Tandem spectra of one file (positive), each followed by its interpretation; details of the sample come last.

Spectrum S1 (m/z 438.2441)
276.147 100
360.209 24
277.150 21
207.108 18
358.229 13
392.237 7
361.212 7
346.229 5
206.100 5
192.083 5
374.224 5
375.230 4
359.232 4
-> Formula candidates: C22H36N3O4S+ (80% of fragment height). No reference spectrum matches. Eluted at 0.9 min.

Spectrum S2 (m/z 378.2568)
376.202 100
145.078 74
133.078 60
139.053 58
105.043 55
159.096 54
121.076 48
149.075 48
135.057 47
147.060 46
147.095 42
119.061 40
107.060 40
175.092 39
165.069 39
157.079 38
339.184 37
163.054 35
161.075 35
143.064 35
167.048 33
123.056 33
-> By mass alone: 119.061 C7H7N2+. Formula: undetermined. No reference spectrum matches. Eluted at 0.9 min.

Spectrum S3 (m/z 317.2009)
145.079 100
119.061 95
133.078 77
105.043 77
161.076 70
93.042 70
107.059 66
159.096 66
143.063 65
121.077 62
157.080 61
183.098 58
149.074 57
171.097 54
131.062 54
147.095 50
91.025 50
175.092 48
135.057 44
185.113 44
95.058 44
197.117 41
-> By mass alone: 119.061 C7H7N2+. Formula: undetermined. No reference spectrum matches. Eluted at 1.0 min.

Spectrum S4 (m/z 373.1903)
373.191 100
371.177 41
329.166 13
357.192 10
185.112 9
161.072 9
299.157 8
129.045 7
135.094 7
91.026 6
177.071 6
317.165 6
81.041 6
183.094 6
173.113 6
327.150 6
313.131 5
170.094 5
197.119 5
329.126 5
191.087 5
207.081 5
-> By mass alone: 129.045 C8H5N2+. Formula: undetermined. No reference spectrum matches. Eluted at 1.1 min.

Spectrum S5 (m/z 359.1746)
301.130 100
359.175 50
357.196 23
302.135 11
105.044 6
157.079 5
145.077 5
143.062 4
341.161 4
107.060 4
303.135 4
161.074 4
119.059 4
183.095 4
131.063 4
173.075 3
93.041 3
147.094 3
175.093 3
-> Likely metal adduct ion. Eluted at 1.1 min.

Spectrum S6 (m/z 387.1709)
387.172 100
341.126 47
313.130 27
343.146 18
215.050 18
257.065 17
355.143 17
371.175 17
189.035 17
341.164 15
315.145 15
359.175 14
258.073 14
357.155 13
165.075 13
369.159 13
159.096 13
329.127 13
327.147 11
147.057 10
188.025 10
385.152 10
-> Mass differences fit H2O to 369.159, CO to 359.175, CH4O to 355.143, CH2O2 to 341.164. Formula: undetermined. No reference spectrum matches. Eluted at 1.2 min.

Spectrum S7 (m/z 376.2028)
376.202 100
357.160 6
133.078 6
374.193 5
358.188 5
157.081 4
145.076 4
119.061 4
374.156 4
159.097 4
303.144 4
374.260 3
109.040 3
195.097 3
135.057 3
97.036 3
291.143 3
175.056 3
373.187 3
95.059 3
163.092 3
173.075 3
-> Best ion formula, uncertain: C23H26N3O2+. Eluted at 1.2 min.

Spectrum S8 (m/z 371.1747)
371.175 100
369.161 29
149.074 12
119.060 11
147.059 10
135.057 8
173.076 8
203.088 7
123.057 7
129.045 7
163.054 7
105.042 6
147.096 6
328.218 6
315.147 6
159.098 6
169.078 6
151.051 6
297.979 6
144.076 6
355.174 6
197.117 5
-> By mass alone: 129.045 C8H5N2+, 119.060 C7H7N2+. Formula: undetermined. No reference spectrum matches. Eluted at 1.2 min.

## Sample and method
Organism or sample type: Sarcophyton glaucum
Instrument: maXis
Extract: dichloromethane-methanol (1:1)
Strain: S. glaucum clade D
Setting: Short Drop-Off, outer slope
Method: C18 reverse phase, ESI positive, maXis
Latitude and longitude as deposited: 7.26 N, 134.52 E
Material: soft coral crude extract
Project: Sarcophyton coral samples from Palau
Repository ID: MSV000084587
